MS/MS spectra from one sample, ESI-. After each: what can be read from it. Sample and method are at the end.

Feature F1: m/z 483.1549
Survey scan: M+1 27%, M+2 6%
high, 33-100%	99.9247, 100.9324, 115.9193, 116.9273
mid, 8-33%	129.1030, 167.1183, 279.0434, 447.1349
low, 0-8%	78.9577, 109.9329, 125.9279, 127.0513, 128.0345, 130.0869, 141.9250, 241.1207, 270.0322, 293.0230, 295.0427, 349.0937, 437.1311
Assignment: Low-mass fragments fit 129.1030 C6H13N2O-, 128.0345 C5H6NO3-. Retention time: 3.2 min. Collision energy 40.

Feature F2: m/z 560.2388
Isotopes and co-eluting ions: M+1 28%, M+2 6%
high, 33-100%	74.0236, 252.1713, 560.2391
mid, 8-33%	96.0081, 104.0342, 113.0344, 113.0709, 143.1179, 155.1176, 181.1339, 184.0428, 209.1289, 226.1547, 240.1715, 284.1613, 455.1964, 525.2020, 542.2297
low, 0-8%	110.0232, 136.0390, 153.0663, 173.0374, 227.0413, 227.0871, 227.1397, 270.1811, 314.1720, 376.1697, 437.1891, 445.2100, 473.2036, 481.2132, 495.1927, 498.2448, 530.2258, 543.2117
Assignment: Mass differences fit CH2O to 530.2258. Low-mass fragments fit 113.0709 C5H9N2O-, 104.0342 C3H6NO3-, 96.0081 C4H2NO2-, 74.0236 C2H4NO2-. Ranked ion formulas (unconfirmed): C28H38N3O7S- 0.14. Retention time: 3.2 min. Collision energy 40.

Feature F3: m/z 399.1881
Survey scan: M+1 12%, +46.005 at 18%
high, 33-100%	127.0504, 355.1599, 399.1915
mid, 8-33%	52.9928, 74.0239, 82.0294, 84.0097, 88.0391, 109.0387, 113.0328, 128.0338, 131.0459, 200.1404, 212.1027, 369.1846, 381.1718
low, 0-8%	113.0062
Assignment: Low-mass fragments fit 88.0391 C3H6NO2-, 84.0097 C3H2NO2-, 82.0294 C4H4NO-, 74.0239 C2H4NO2-. Ranked ion formulas (unconfirmed): C17H27N4O7- 0.23. Retention time: 3.2 min. Collision energy 40.
